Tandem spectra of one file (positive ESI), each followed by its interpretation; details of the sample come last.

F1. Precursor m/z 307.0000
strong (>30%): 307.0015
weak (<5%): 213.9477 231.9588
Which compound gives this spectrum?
[M+Na]+ of C10H9ClN4O2S, probably Sulfachloropyridazine, Nc1ccc(S(=O)(=O)Nc2ccc(Cl)nn2)cc1. Class: Benzene and substituted derivatives. This ion alone may not settle the call. Confidence 0.74. It comes off at 2.3 min.
Peaks:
  307.0015: C10H9ClN4NaO2S+ precursor
  231.9588: C9H4ClNNaOS+ (loss of CH5N3O)

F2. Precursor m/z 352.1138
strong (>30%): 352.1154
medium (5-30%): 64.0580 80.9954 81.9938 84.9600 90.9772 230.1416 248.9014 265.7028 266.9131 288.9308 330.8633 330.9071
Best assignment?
The ion is C18H19NNaO5+. This ion alone may not settle the call. It comes off at 3.9 min.

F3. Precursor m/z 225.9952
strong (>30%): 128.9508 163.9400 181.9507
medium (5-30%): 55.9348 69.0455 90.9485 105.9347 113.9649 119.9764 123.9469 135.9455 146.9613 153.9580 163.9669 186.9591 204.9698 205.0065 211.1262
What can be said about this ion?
Likely inorganic or metal-containing ion. Confidence 0.80. It comes off at 2.5 min.

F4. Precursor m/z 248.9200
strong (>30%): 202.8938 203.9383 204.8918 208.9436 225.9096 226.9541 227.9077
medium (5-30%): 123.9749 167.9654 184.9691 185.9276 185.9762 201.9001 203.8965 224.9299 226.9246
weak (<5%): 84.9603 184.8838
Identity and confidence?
Likely inorganic or metal-containing ion. Confidence 0.80. It comes off at 3.7 min.

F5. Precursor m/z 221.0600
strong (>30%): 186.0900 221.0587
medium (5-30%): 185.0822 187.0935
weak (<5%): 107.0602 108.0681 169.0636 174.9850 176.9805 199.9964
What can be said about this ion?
C10H10ClN4+; most likely C10H9ClN4 as [M+H]+. No structure assigned. Confidence 0.90. It comes off at 2.3 min.
Peaks:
  221.0587: C10H10ClN4+ precursor
  186.0900: C10H10N4+•
  185.0822: C10H9N4+ (loss of HCl)
Structure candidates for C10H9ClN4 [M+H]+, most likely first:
  0.23 4-N-(5-chloropyrimidin-2-yl)benzene-1,4-diamine, Nc1ccc(Nc2ncc(Cl)cn2)cc1
  0.12 Nc1ccc(Nc2nccc(Cl)n2)cc1 (in silico)
  0.03 4-N-(6-chloropyridazin-3-yl)benzene-1,4-diamine, Nc1ccc(Nc2ccc(Cl)nn2)cc1
  0.62 other

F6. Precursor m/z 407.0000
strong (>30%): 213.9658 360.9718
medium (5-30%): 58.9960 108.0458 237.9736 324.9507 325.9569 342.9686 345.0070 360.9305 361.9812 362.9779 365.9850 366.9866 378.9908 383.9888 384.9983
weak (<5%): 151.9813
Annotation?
Likely inorganic or metal-containing ion. Confidence 0.80. It comes off at 2.0 min.

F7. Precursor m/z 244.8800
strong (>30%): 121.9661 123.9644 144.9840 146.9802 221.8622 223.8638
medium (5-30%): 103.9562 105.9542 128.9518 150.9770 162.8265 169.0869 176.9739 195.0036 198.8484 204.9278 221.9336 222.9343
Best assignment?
Likely inorganic or metal-containing ion. Confidence 0.80. It comes off at 2.7 min.

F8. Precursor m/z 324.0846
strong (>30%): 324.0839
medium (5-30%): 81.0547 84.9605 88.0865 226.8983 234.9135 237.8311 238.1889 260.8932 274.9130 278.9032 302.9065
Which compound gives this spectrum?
The ion is C16H15NNaO5+. This ion alone may not settle the call. It comes off at 4.0 min.

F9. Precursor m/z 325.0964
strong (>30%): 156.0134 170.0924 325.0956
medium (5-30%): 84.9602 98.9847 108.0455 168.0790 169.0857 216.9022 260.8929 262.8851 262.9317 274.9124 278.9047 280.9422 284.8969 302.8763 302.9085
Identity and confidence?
The ion is C13H17N4O4S+. This scan alone may not settle the call. It comes off at 3.9 min.

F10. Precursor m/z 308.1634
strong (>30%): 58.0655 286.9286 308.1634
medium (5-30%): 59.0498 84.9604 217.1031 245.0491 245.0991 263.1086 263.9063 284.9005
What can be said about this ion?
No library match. No formula scored well. It comes off at 2.8 min.

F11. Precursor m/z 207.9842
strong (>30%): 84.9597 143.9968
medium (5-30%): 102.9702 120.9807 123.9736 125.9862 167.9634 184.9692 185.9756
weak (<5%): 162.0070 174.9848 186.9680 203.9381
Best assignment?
Likely inorganic or metal-containing ion. Confidence 0.80. It comes off at 3.1 min.

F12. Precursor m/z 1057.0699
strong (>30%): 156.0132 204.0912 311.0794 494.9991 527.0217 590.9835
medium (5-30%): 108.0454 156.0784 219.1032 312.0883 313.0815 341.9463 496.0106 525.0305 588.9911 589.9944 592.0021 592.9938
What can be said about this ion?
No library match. No formula scored well. It comes off at 3.0 min.

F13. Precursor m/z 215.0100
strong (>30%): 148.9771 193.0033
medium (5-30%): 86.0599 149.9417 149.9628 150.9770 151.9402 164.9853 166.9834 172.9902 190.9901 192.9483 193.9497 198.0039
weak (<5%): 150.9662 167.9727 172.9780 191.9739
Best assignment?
Likely inorganic or metal-containing ion. Confidence 0.80. It comes off at 2.5 min.

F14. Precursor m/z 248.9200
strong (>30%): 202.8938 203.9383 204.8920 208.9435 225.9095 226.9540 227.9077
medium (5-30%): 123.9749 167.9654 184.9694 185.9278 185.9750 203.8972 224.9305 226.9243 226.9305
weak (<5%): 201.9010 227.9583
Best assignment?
Likely inorganic or metal-containing ion. Confidence 0.80. It comes off at 4.2 min.

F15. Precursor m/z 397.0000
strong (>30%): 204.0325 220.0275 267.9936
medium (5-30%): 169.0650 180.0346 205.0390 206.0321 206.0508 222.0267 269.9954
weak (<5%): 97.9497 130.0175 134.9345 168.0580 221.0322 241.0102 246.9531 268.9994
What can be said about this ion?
C14H11Cl2N6O2S+; most likely C14H10Cl2N6O2S as [M+H]+. No structure assigned. Class: Benzene and substituted derivatives. Confidence 0.76. It comes off at 3.5 min.

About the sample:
Instrument: Q Exactive
Preparation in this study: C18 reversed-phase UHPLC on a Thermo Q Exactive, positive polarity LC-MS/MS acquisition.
Method: C18 RP-UHPLC, positive mode, Q Exactive
Run type: standard
Project: ONR HumanStudy
Tags: Sleep
MassIVE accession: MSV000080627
